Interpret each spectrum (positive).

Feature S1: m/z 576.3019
95.0859|864 <C7H11+>;137.0959|713 <C9H13O+>;146.0811|1019;155.1064|704 <C9H15O2+>;164.0916|9999 <C6H14NO4+>;165.0908|4721 <C10H13O2+>;490.2278|750 <C22H36NO11+>;506.2585|826 <C23H40NO11+>;558.2895|1889 <C27H44NO11+>;576.3006|5410 <precursor>
ID: Ion formula probably C27H46NO12+. A better scan would help confirm this. RT = 4.5 min

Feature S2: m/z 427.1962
119.0855|568 <C9H11+>;135.0802|832 <C9H11O+>;163.0752|1455 <C10H11O2+>;191.1433|1282 <C13H19O+>;201.1270|783 <C14H17O+>;219.1375|2142 <C14H19O2+>;229.1224|590 <C15H17O2+>;247.1325|1384 <C15H19O3+>;265.1428|9999 <C15H21O4+>;427.1946|785 <precursor>
ID: C21H31O9+; most likely C21H30O9 as [M+H]+. No structure assigned. RT = 5.1 min

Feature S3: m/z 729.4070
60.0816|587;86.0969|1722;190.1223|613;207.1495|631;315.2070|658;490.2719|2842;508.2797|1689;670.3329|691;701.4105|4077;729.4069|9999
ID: Mass differences fit CO to 701.4105, C3H9N to 670.3329. Low-mass fragments fit 86.0969 C5H12N+. Possible markers: 86.0969 (leucine or isoleucine immonium). RT = 4.5 min

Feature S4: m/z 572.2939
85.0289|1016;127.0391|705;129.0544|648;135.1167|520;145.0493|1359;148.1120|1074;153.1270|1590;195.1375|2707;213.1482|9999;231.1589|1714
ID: Low-mass fragments fit 148.1120 C10H14N+, 135.1167 C10H15+, 129.0544 C6H9O3+, 127.0391 C6H7O3+, 85.0289 C4H5O2+. RT = 5.2 min

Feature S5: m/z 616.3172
103.0393|1794 <C4H7O3+>;109.0288|2206 <C6H5O2+>;127.0390|9999 <C6H7O3+>;145.0497|3672 <C6H9O4+>;163.0599|1538 <C6H11O5+>;187.0598|2469 <C8H11O5+>;271.0807|3432 <C12H15O7+>;289.0911|1598 <C12H17O8+>;415.1229|2043;433.1328|2475
ID: C26H50NO15+; most likely C26H46O15 as [M+NH4]+. No structure assigned. RT = 4.8 min

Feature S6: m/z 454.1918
85.0289|5141 <C4H5O2+>;85.0652|6254 <C5H9O+>;105.0185|3947 <C3H5O4+>;109.1012|5224 <C8H13+>;113.0599|7280 <C6H9O2+>;127.0390|9999 <C6H7O3+>;145.0494|5258 <C6H9O4+>;155.1064|9882 <C9H15O2+>;269.0693|3894;413.1108|6484
ID: Ion formula probably C18H32NO12+. RT = 4.8 min

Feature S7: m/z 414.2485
128.0705|3354 <C6H10NO2+>;146.0810|9999 <C6H12NO3+>;165.0907|5371 <C10H13O2+>;166.0942|2541;251.1640|1350 <C15H23O3+>;252.1672|3349;328.1748|3586 <C16H26NO6+>;344.2065|1477 <C17H30NO6+>;396.2377|6000 <C21H34NO6+>;414.2482|9232 <precursor>
ID: Ion formula probably C21H36NO7+. RT = 4.6 min

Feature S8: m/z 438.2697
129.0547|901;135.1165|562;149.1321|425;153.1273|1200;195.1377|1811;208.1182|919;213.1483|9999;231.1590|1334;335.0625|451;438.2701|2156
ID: Tentative formulas, best first: C20H40NO9+ (score 0.85, explains 84%). The first would be C20H36O9 as [M+NH4]+. If C20H40NO9+: main product ions: 231.1590 C12H23O4+, 213.1483 C12H21O3+, 208.1182 C8H18NO5+, 195.1377 C12H19O2+, 153.1273 C10H17O+, 149.1321 C11H17+, 135.1165 C10H15+, 129.0547 C6H9O3+. RT = 5.4 min

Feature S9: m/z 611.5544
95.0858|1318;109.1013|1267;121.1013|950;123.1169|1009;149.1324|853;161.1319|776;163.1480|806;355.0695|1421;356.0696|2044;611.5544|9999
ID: Low-mass fragments fit 163.1480 C12H19+, 161.1319 C12H17+, 149.1324 C11H17+, 123.1169 C9H15+, 121.1013 C9H13+, 109.1013 C8H13+, 95.0858 C7H11+. RT = 8.4 min

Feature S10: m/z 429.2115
69.0341|1584 <C4H5O+>;85.0289|3232 <C4H5O2+>;95.0495|1766 <C6H7O+>;95.0859|1698 <C7H11+>;107.0856|2929 <C8H11+>;153.0908|2228 <C9H13O2+>;165.0909|3796 <C10H13O2+>;203.1426|3015 <C14H19O+>;231.1378|2656 <C15H19O2+>;249.1481|9999 <C15H21O3+>
ID: C21H33O9+; most likely C21H32O9 as [M+H]+. No structure assigned. RT = 4.4 min

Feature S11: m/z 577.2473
89.1073|337;97.0245|214;253.1407|9999 <C12H22NaO4+>;337.9841|282;338.0195|488;338.0789|259;347.0948|2553 <C12H20NaO10+>;489.9772|251;577.2454|6025 <precursor>
ID: Ion formula probably C24H42NaO14+. RT = 5.0 min

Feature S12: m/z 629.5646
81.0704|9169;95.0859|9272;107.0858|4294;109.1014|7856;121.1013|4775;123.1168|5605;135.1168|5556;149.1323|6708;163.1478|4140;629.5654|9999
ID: Tentative formulas, best first: C45H73O+ (score 0.90, explains 96%). The first would be C45H72O as [M+H]+. If C45H73O+: fragment formulas: 163.1478 C12H19+, 149.1323 C11H17+, 135.1168 C10H15+, 123.1168 C9H15+, 121.1013 C9H13+, 109.1014 C8H13+, 107.0858 C8H11+, 95.0859 C7H11+, 81.0704 C6H9+. RT = 8.4 min

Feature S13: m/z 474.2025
118.0652|594 <C8H8N+>;120.0808|2971 <C8H10N+>;146.0599|9999 <C9H8NO+>;222.1271|544 <C16H16N+>;265.1330|1716 <C17H17N2O+>;270.1124|682 <C16H16NO3+>;282.1110|483;293.1279|1878 <C18H17N2O2+>;309.1225|1078 <C18H17N2O3+>;474.1991|431 <precursor>
ID: C27H28N3O5+; most likely C27H27N3O5 as [M+H]+. No structure assigned. Class: Carboxylic acids and derivatives. RT = 4.5 min

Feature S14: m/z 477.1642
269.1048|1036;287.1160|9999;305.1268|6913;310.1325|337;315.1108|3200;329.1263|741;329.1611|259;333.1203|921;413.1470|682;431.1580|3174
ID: Tentative formulas, best first: C18H29N4O9S+ (score 0.13, explains 93%); C19H30N2O10P+ (score 0.10, explains 93%). Mass differences fit CH2O2 to 431.1580, C6H10O5 to 315.1108. RT = 5.4 min

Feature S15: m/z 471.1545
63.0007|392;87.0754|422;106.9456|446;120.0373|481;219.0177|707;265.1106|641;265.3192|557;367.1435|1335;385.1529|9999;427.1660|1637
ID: Tentative formulas, best first: C19H27N4O8S+ (score 0.12, explains 74%). Mass differences fit CO2 to 427.1660. RT = 5.9 min

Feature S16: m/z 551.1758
107.0493|9999 <C7H7O+>;353.1011|6323 <C20H17O6+>;383.1126|4665 <C21H19O7+>;395.1121|5761;401.1241|5317 <C21H21O8+>;419.1104|6069;431.1330|4484 <C22H23O9+>;449.1223|5976 <C25H21O8+>;461.1247|4140 <C26H21O8+>;467.1329|4921 <C25H23O9+>
ID: C26H31O13+; most likely C26H30O13 as [M+H]+. No structure assigned. RT = 4.6 min

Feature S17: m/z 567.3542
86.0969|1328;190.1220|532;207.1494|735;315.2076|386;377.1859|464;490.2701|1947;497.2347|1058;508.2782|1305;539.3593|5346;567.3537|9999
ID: Mass differences fit CO to 539.3593. Low-mass fragments fit 86.0969 C5H12N+. Possible markers: 86.0969 (leucine or isoleucine immonium). RT = 5.0 min

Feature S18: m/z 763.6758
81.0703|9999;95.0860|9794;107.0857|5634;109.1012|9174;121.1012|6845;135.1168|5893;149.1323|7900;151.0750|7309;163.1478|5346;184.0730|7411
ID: Low-mass fragments fit 163.1478 C12H19+, 149.1323 C11H17+, 135.1168 C10H15+, 121.1012 C9H13+, 109.1012 C8H13+, 107.0857 C8H11+, 95.0860 C7H11+, 81.0703 C6H9+. RT = 8.4 min

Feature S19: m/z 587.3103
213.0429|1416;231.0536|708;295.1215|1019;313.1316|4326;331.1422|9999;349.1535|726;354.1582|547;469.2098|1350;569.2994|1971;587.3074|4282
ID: Tentative formulas, best first: C33H44N2NaO6+ (score 0.17, explains 86%). Mass differences fit H2O to 569.2994. RT = 5.0 min

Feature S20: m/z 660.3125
177.0545|9999 <C10H9O3+>;198.1125|2210 <C10H16NO3+>;234.1123|4836 <C13H16NO3+>;303.1700|5180 <C17H23N2O3+>;322.2127|2544 <C17H28N3O3+>;430.2331|3322 <C23H32N3O5+>;448.2438|2973 <C23H34N3O6+>;498.2587|4209 <C27H36N3O6+>;576.2682|3252;606.2800|3054 <C33H40N3O8+>
ID: C33H46N3O11+; most likely C33H45N3O11 as [M+H]+. No structure assigned. RT = 4.2 min.
Structure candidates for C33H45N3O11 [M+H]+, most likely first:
COc1cc(C=CC(=O)NCCCN(CCCCNCC(=O)C(O)C(O)C(O)CO)C(=O)C=Cc2ccc(O)c(OC)c2)ccc1O (in silico) 13%
other 87%

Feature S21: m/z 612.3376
81.0342|335 <C5H5O+>;109.0286|312;127.0390|423 <C6H7O3+>;151.1112|296;346.2744|346 <C22H36NO2+>;364.2834|3059 <C22H38NO3+>;526.3406|437;550.3342|1250;568.3476|8266 <C30H50NO9+>;612.3376|9999 <precursor>
ID: Ion formula probably C31H50NO11+. A better scan would help confirm this. RT = 4.7 min

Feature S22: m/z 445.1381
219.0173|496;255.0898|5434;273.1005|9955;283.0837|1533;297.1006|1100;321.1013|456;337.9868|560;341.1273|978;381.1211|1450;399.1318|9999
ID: Tentative formulas, best first: C17H25N4O8S+ (score 0.32, explains 87%). Mass differences fit CH2O2 to 399.1318, CH2O2 + H2O to 381.1211. RT = 4.7 min

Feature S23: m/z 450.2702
69.0704|233;97.1016|723 <C7H13+>;111.1171|749 <C8H15+>;139.1116|3430 <C9H15O+>;157.1221|9999 <C9H17O2+>;185.1171|701 <C10H17O3+>;201.1484|176;203.1275|7568 <C10H19O4+>;235.1690|413 <C15H23O2+>;253.1794|2507 <C15H25O3+>
ID: C21H40NO9+; most likely C21H36O9 as [M+NH4]+. No structure assigned. This ion alone may not settle the call. RT = 5.4 min

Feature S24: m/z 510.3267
149.1321|1013 <C11H17+>;195.1377|4624 <C12H19O2+>;213.1480|4589 <C12H21O3+>;249.1845|981 <C16H25O2+>;277.1793|9999 <C17H25O3+>;277.2151|2224 <C18H29O2+>;295.1896|1961;295.2262|1786;351.2160|9691;369.2264|5546
ID: Ion formula probably C24H48NO10+. RT = 5.5 min

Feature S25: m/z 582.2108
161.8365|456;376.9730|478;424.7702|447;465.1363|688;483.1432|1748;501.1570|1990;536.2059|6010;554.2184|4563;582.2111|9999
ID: Tentative formulas, best first: C34H32NO8+ (score 0.49, explains 80%). Mass differences fit CH2O2 to 536.2059. RT = 4.3 min

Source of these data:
Species: Aglaonema commutatum
Instrument: Orbitrap Fusion
This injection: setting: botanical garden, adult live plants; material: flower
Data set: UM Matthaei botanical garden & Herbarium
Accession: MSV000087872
